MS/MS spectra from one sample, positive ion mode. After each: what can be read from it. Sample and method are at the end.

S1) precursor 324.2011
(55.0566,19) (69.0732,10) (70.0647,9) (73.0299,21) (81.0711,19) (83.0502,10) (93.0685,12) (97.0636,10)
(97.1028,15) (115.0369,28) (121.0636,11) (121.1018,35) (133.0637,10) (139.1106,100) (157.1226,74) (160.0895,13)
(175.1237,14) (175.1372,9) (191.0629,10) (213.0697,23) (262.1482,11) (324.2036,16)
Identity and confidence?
Fragments with one fitting formula: 121.1018 C9H13+, 83.0502 C5H7O+, 81.0711 C6H9+, 70.0647 C4H8N+. Retention 792 s.

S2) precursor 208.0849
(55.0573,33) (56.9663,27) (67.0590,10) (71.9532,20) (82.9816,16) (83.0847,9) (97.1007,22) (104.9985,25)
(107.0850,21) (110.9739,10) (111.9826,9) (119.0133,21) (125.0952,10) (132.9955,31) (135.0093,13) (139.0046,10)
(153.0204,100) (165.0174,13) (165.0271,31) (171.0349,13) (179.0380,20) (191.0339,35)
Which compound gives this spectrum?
No confident match or formula. Retention 787 s.

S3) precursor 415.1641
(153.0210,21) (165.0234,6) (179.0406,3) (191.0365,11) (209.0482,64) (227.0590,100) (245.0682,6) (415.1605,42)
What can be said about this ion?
Reads as metal adduct ion. Confidence 0.53. Retention 789 s.

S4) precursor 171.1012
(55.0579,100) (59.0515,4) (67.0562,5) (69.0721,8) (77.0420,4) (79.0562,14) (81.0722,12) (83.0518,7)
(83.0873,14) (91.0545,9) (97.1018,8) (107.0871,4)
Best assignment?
Composition C9H15O3+; not identified further. A better scan would help confirm this. Much of the strong signal is not assigned to this ion. Retention 788 s.

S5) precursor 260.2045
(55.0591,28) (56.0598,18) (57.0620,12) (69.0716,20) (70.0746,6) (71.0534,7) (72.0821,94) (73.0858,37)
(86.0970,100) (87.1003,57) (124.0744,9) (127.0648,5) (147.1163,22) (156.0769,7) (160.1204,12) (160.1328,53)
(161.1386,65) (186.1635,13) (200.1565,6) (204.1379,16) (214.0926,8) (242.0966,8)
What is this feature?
Fragments with one fitting formula: 86.0970 C5H12N+, 72.0821 C4H10N+. Often a marker: 86.0970 (leucine or isoleucine immonium); isomers are possible. Retention 793 s.

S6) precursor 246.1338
(77.0406,7) (86.0971,100) [C5H12N+] (91.0561,6) (103.0564,8) (121.0665,15) (128.1064,21) [C7H14NO+] (156.1030,5) [C8H14NO2+ (C3H6O3 lost)] (158.1174,5) [C8H16NO2+ (C3H4O3 lost)]
(167.0772,4) (184.0764,4) (200.1076,8) (204.1169,4) (204.1268,4) (228.1004,7) (246.1338,4) [precursor]
What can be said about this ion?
Ion formula probably C11H20NO5+. Likely class: Carboxylic acids and derivatives. Confidence 0.58. Retention 790 s.
Chance of each structure for C11H19NO5 [M+H]+: 2-(4-carboxybutanoylamino)-4-methylpentanoic acid, CC(C)CC(NC(=O)CCCC(=O)O)C(=O)O: 0.13 | 2-(2-acetamido-4-methylpentanoyl)oxypropanoic acid, CC(=O)NC(CC(C)C)C(=O)OC(C)C(=O)O: 0.09 | something else: 0.78

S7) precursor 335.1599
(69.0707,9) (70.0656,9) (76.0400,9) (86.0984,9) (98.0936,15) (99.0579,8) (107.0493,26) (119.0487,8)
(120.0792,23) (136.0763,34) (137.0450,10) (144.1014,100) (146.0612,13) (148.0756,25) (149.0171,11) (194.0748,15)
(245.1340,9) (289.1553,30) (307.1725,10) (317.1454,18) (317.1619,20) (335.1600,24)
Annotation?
Precursor loses CH2O2 to 289.1553. Candidate ion formulas, none certain: C17H23N2O5+ 0.86. The first would be C17H22N2O5 as [M+H]+. Under C17H23N2O5+: assigned ions: 289.1553 C16H21N2O3+, 148.0756 C9H10NO+, 146.0612 C9H8NO+, 144.1014 C7H14NO2+, 137.0450 C4H9O5+, 136.0763 C8H10NO+, 119.0487 C8H7O+, 107.0493 C7H7O+, 76.0400 C2H6NO2+, 70.0656 C4H8N+, 69.0707 C5H9+. Retention 790 s.

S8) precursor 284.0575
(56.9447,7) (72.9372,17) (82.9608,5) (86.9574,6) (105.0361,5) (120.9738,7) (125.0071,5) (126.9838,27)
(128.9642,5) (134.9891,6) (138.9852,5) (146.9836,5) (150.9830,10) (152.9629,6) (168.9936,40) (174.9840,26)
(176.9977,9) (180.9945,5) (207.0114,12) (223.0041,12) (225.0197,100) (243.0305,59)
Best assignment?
Candidate ion formulas, none certain: C10H13F3NO3S+ 0.32. Retention 791 s.

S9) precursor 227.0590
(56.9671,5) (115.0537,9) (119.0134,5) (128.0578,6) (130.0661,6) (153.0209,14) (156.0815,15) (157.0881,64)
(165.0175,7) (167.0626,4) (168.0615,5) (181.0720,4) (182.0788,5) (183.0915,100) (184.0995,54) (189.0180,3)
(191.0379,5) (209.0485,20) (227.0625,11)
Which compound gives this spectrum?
Reads as calcium adduct ion (CaC9H15O4+). A better scan would help confirm this. Confidence 0.84. Retention 787 s.

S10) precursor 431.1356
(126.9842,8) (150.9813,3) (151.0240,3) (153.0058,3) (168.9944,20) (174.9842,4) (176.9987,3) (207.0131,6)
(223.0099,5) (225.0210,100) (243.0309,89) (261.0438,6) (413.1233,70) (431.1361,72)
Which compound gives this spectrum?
Reads as iron adduct ion (FeC18H31O8+). Confidence 0.52. Retention 789 s.

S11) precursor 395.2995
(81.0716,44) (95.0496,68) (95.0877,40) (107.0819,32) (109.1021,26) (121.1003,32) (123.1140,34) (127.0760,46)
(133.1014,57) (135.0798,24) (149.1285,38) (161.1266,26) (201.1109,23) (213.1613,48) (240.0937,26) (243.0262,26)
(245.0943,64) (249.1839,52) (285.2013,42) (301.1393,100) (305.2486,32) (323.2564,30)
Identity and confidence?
Fragments with one fitting formula: 149.1285 C6H17N2O2+, 133.1014 C10H13+, 109.1021 C8H13+. Retention 790 s.

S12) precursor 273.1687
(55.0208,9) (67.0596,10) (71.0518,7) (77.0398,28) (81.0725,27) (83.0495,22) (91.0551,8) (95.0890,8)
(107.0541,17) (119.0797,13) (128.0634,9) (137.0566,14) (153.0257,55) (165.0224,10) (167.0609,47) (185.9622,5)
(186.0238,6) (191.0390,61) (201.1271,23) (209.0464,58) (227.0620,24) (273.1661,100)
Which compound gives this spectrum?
Fragments with one fitting formula: 91.0551 C7H7+, 77.0398 C6H5+. Retention 791 s.

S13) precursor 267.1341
(95.0608,5) [C5H7N2+] (108.0715,5) (123.0577,5) (124.0609,5) [C3H10NO4+] (135.0888,5) (136.0633,11) [C7H8N2O+•] (137.0721,10) [C7H9N2O+] (138.0408,6)
(138.0802,5) (139.0499,5) [C6H7N2O2+] (139.0857,14) (151.0862,6) [C8H11N2O+] (163.0860,6) [C9H11N2O+] (167.0810,6) [C8H11N2O2+] (179.0813,28) [C9H11N2O2+ (C4H8O2 lost)] (180.0880,42)
(181.0965,61) [C9H13N2O2+ (C4H6O2 lost)] (207.0724,4) (221.1247,11) (223.1438,100) [C12H19N2O2+ (CO2 lost)] (249.1229,10) [C13H17N2O3+ (H2O lost)] (267.1305,36)
Identity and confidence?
Ion C13H19N2O4+, likely [M+H]+ of C13H18N2O4; structure open. Confidence 0.88. Retention 788 s.

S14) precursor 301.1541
(70.0673,8) (91.0581,3) (118.0677,7) (119.0729,14) [C8H9N+•] (130.0650,4) (131.0514,5) (139.0860,6) [C7H11N2O+] (143.0751,6)
(158.0965,24) [C11H12N+] (167.0813,4) [C8H11N2O2+] (176.1075,100) [C11H14NO+] (210.0991,6) (301.1556,24) [precursor]
Identity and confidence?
Ion formula probably C17H21N2O3+. The call may need more than this one scan. Confidence 0.63. Retention 789 s.

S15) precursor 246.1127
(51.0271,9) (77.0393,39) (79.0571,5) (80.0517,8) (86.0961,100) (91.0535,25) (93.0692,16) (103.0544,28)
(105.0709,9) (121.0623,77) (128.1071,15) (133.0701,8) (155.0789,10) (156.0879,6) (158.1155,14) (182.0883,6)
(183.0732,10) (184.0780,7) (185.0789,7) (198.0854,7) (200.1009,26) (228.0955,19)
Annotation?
Ion formula probably C14H16NO3+. Retention 792 s.

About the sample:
Source given for the study: vinegar
Instrument: Agilent 5977B,  TripleTOF5600
Material: commercial vinegar
Data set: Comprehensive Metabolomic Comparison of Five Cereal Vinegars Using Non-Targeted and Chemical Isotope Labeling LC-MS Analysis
